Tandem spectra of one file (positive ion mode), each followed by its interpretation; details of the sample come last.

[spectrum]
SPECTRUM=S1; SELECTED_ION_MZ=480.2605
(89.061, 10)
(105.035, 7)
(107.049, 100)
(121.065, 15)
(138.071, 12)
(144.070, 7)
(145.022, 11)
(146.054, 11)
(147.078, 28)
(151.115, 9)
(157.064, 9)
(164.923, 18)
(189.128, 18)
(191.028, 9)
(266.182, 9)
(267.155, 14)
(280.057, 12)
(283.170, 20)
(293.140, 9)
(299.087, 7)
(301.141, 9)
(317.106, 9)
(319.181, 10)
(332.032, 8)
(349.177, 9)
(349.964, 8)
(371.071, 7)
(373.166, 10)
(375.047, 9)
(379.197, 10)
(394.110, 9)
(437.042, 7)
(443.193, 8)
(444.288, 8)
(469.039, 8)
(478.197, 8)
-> [M+NH4]+ of C25H34O8; a weak lead is OCC1OC(OC(CCCCc2ccc(O)cc2)CCc2ccc(O)cc2)C(O)C(O)C1O or something close to it. A better scan would help confirm this. Elutes at 271 s.
Possible structures for C25H34O8 [M+NH4]+ (probability): 13% OCC1OC(OC(CCCCc2ccc(O)cc2)CCc2ccc(O)cc2)C(O)C(O)C1O; 87% other

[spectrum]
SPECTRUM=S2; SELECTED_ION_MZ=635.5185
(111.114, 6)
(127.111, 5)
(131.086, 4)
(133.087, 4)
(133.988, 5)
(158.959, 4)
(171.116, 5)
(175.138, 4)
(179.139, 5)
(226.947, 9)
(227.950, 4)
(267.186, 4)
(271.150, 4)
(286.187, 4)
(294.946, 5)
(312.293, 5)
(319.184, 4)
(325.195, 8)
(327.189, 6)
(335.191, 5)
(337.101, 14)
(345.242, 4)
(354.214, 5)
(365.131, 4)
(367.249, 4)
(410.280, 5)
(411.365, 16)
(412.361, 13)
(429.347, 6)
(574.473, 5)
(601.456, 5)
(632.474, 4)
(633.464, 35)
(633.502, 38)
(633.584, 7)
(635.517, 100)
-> By mass alone: 171.116 C13H15+, 131.086 C10H11+. No formula scored well. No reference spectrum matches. Elutes at 677 s.

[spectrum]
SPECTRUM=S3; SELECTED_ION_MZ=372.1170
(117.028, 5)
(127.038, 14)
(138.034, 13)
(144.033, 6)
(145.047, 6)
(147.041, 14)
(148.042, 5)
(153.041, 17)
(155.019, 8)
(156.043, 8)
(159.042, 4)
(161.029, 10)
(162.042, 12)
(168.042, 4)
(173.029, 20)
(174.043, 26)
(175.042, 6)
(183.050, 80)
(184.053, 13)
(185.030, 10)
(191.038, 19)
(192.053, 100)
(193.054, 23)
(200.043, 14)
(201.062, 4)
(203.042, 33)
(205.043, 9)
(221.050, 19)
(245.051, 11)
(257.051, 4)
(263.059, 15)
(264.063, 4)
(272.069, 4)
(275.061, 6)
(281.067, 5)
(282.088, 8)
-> Precursor loses C6H12O6 to 192.053. Formula candidates: C16H20F2N3O3S+ 0.27. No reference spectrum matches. Elutes at 16 s.

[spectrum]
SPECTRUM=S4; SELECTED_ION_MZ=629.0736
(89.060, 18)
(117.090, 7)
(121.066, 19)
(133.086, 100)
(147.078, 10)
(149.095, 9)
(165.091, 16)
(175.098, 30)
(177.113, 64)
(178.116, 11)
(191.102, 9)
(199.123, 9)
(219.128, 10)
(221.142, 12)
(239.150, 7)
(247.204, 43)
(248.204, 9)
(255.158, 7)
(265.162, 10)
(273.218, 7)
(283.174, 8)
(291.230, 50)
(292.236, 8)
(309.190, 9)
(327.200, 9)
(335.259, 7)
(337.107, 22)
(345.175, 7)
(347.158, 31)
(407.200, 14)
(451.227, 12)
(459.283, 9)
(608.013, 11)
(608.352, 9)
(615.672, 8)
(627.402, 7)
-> By mass alone: 133.086 C6H13O3+, 89.060 C4H9O2+. Often a marker: 133.086 (polyethylene glycol unit), 89.060 (polyethylene glycol unit); isomers are possible. No formula scored well. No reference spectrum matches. Elutes at 409 s.

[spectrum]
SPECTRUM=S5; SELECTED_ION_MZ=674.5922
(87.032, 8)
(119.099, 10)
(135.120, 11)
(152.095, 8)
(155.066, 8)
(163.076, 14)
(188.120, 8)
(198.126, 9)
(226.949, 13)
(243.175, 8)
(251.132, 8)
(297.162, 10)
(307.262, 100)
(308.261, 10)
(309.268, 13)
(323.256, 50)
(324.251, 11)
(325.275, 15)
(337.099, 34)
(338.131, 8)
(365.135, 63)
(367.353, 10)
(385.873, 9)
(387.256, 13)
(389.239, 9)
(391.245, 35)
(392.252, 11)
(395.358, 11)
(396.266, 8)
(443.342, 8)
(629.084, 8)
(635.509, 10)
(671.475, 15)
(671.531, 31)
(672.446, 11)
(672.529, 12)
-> No formula scored well. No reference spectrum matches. Elutes at 679 s.

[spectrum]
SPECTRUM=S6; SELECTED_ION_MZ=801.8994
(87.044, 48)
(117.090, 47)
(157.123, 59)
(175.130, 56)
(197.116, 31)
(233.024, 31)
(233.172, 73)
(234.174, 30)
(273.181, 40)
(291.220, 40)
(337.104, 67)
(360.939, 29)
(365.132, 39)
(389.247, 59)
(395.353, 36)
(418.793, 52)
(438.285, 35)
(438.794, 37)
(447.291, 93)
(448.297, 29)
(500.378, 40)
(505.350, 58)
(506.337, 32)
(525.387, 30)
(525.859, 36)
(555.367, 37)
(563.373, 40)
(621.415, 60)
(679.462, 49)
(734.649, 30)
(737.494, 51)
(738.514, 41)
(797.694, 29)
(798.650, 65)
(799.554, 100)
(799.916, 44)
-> By mass alone: 157.123 C9H17O2+, 87.044 C4H7O2+. No formula scored well. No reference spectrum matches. Elutes at 676 s.

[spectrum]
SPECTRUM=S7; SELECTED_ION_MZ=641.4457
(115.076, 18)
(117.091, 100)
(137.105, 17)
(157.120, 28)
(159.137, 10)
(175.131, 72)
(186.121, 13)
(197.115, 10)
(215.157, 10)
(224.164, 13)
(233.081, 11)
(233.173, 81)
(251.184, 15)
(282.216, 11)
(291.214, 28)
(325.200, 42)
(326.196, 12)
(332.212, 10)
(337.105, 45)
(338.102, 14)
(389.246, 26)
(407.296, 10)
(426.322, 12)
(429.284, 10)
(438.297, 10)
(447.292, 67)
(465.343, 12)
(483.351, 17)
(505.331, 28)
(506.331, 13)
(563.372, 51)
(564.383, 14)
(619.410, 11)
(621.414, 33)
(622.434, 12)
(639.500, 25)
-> By mass alone: 117.091 C6H13O2+, 115.076 C6H11O2+. No formula scored well. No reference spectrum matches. Elutes at 704 s.

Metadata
Organism: Homo sapiens
Mass spectrometer: maXis
Study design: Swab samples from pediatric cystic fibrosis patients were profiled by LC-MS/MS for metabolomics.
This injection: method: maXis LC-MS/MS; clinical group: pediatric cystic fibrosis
Title: Pediatric CF samples
Tags: Cystic fibrosis, pediatric
Accession: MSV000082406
